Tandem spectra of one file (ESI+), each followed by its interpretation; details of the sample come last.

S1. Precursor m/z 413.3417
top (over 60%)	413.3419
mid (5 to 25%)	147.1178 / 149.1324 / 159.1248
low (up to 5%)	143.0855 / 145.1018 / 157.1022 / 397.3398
Likely formula C28H44O2 ([M+H]+, ion C28H45O2+). Class: Steroids and steroid derivatives. RT = 10.7 min.
Structure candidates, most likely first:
  1alpha-hydroxyvitamin D2, C=C1C(=CC=C2CCCC3(C)C2CCC3C(C)C=CC(C)C(C)C)CC(O)CC1O as [M+H]+: 0.46
  1alpha,25-Dihydroxy-2Z-ethylidene-19-norvitamin D3, CC=C1C(O)CC(=CC=C2CCCC3(C)C2CCC3C(C)CCCC(C)(C)O)CC1O as [M+H-H2O]+: 0.07
  other: 0.47
Fragment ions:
  143.0855: C11H11+
  145.1018: C11H13+
  147.1178: C11H15+
  149.1324: C11H17+
  157.1022: C12H13+
  413.3419: precursor

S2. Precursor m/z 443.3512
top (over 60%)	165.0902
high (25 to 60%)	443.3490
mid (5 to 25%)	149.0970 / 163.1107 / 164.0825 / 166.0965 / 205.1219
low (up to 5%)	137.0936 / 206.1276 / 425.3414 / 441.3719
Composition C29H47O3+; not identified further. This scan alone may not settle the call. RT = 11.0 min.
Structure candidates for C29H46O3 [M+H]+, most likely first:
  CC(C)=CCCC(C)=CCCC(C)=CCCC(C)(O)CCc1c(C)c(O)c(C)c(C)c1O: 0.13
  CC(C)=CCCC(C)=CCCC(C)=CCCC(C)(O)CCc1c(C)c(C)c(O)c(O)c1C: 0.12
  CCC(C)=CCCC(C)=CCCC(C)=CCC(C)(O)CCc1c(C)c(O)c(C)c(C)c1O: 0.04
  other: 0.71
Fragment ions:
  149.0970: C10H13O+
  165.0902: C10H13O2+
  205.1219: C13H17O2+
  425.3414: C29H45O2+ loss of H2O
  443.3490: precursor

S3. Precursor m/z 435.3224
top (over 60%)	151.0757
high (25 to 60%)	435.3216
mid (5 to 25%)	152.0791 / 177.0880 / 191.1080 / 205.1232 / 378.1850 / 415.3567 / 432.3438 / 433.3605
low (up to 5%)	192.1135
Ranked ion formulas (unconfirmed): C25H43N2O4+ 0.40. RT = 10.5 min

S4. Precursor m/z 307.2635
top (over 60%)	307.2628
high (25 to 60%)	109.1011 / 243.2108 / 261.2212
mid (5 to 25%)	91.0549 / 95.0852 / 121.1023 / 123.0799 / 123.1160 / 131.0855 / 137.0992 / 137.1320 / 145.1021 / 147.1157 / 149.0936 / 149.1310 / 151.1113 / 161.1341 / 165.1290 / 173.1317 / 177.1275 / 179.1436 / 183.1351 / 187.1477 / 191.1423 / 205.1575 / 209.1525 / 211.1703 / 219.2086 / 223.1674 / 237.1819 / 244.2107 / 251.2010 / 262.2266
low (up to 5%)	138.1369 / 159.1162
A weak lead: FA 18:3 ethyl ester, C20H34O2, [M+H]+. RT = 10.7 min.
Fragment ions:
  91.0549: C7H7+
  95.0852: C7H11+
  109.1011: C8H13+
  123.0799: C8H11O+
  123.1160: C9H15+
  131.0855: C10H11+
  137.1320: C10H17+
  145.1021: C11H13+
  151.1113: C10H15O+
  159.1162: C12H15+
  177.1275: C12H17O+
  179.1436: C12H19O+
  191.1423: C13H19O+
  209.1525: C13H21O2+ loss of C7H14
  211.1703: C13H23O2+ loss of C7H12
  243.2108: C18H27+ loss of C2H8O2
  251.2010: C16H27O2+ loss of C4H8
  261.2212: C18H29O+ loss of C2H6O
  307.2628: precursor

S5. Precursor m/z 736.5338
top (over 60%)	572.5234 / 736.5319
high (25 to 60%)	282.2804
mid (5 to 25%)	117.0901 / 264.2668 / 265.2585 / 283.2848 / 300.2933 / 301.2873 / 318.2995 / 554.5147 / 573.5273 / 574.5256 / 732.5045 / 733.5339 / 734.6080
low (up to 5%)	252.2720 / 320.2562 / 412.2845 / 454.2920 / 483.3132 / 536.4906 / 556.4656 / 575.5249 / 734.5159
Ion formula probably C40H75NNaO9+. RT = 11.4 min.
Fragment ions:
  117.0901: C6H13O2+
  264.2668: C16H35NNa+
  282.2804: C18H36NO+
  318.2995: C18H40NO3+
  320.2562: C18H35NNaO2+
  554.5147: C34H68NO4+
  572.5234: C34H70NO5+
  575.5249: C34H71O6+
  736.5319: precursor

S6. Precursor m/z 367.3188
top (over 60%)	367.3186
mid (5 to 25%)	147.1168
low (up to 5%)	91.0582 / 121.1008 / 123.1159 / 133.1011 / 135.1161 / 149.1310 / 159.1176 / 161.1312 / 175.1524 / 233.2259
Ion formula probably C21H44NaO3+. This scan alone may not settle the call. RT = 10.9 min

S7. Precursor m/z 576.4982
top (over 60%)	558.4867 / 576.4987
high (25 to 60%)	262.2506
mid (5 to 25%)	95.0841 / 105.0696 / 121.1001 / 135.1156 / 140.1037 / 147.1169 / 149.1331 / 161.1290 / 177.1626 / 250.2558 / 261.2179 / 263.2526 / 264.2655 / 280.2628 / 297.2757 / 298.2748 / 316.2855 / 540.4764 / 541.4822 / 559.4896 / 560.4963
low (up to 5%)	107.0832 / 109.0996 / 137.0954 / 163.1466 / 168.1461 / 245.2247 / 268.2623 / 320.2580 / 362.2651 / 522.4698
Likely formula C36H65NO4 ([M+H]+, ion C36H66NO4+). RT = 11.5 min.
Fragment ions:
  105.0696: C8H9+
  137.0954: C9H13O+
  147.1169: C11H15+
  149.1331: C11H17+
  268.2623: C17H34NO+
  280.2628: C18H34NO+
  298.2748: C18H36NO2+
  316.2855: C18H38NO3+
  320.2580: C20H34NO2+
  522.4698: C36H60NO+ loss of 3 H2O
  540.4764: C36H62NO2+ loss of 2 H2O
  558.4867: C36H64NO3+ loss of H2O
  576.4987: precursor

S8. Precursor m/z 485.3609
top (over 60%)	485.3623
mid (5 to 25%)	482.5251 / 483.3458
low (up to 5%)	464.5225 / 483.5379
Ion formula probably C29H50NaO4+. This ion alone may not settle the call. RT = 11.4 min

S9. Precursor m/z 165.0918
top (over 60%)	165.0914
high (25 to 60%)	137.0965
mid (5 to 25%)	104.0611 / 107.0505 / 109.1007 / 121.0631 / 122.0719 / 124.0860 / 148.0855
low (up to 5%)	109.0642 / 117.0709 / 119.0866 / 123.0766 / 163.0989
Likely formula C10H12O2 ([M+H]+, ion C10H13O2+). RT = 10.7 min.
Fragment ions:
  104.0611: C8H8+•
  109.0642: C7H9O+ loss of C3H4O
  109.1007: C8H13+ loss of C2O2
  117.0709: C9H9+ loss of CH4O2
  119.0866: C9H11+ loss of CH2O2
  122.0719: C8H10O+•
  137.0965: C9H13O+ loss of CO
  165.0914: precursor

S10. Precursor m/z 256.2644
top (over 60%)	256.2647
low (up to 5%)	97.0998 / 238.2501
Ion formula probably C16H34NO+. This scan alone may not settle the call. RT = 10.4 min

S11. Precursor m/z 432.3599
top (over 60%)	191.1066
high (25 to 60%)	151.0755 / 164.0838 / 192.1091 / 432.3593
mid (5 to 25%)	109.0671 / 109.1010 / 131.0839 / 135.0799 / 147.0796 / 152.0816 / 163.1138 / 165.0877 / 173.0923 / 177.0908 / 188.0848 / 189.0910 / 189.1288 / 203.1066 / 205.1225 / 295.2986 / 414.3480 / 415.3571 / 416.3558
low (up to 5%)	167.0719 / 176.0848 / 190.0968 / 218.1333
Fragments with one fitting formula: 109.1010 C8H13+. Ranked ion formulas (unconfirmed): C24H51NO3P+ 0.21. RT = 11.2 min

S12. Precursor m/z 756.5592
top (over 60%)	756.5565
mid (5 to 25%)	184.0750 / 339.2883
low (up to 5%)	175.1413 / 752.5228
A weak lead: PC 34:3, C42H78NO8P, [M+H]+. This scan alone may not settle the call. RT = 11.4 min.
Fragment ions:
  184.0750: C12H10NO+
  339.2883: C21H39O3+
  756.5565: precursor

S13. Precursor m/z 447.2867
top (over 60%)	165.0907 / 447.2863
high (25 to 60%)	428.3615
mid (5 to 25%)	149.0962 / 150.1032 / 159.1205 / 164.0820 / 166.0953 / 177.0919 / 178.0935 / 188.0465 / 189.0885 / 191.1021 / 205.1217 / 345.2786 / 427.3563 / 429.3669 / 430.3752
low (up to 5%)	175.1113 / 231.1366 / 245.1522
Ion formula probably C28H40NaO3+. RT = 10.7 min.
Fragment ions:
  149.0962: C10H13O+
  165.0907: C10H13O2+
  175.1113: C12H15O+
  177.0919: C11H13O2+
  189.0885: C10H14NaO2+
  205.1217: C13H17O2+
  231.1366: C13H20NaO2+
  245.1522: C14H22NaO2+
  447.2863: precursor

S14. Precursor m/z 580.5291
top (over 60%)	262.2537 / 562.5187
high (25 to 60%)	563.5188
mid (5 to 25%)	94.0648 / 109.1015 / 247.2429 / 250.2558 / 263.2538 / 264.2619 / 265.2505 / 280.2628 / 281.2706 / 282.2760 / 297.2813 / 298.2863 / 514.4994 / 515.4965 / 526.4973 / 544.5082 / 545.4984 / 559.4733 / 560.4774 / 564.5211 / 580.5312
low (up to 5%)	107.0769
A weak lead: Cer 36:2;O3, C36H69NO4, [M+H]+. RT = 11.5 min.
Fragment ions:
  94.0648: C6H8N+
  109.1015: C8H13+
  247.2429: C18H31+
  262.2537: C18H32N+
  280.2628: C18H34NO+
  514.4994: C35H64NO+ loss of CH6O3
  526.4973: C36H64NO+ loss of 3 H2O
  544.5082: C36H66NO2+ loss of 2 H2O
  562.5187: C36H68NO3+ loss of H2O
  580.5312: precursor

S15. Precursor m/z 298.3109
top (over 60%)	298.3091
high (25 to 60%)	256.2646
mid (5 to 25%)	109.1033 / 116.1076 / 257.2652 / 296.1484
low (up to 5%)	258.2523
Likely formula C19H39NO ([M+H]+, ion C19H40NO+). This scan alone may not settle the call. RT = 10.5 min.
Structure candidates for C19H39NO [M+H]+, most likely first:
  Hexadecanoic acid propylamide, CCCCCCCCCCCCCCCC(=O)NCCC: 0.30
  Palmitoylisopropylamide, CCCCCCCCCCCCCCCC(=O)NC(C)C: 0.05
  other: 0.65
Fragment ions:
  116.1076: C6H14NO+
  256.2646: C16H34NO+ loss of C3H6
  298.3091: precursor

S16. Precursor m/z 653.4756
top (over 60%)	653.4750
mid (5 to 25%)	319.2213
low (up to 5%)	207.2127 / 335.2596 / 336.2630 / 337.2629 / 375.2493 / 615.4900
Composition C39H66NaO6+; not identified further. This ion alone may not settle the call. RT = 11.6 min

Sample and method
Organism or sample type: Homo sapiens
Instrument: maXis
Study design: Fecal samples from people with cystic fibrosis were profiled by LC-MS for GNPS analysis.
Sample metadata: clinical group: cystic fibrosis; material: feces
Project: CF Fecal study
Tags: cystic fibrosis, fecal
Accession: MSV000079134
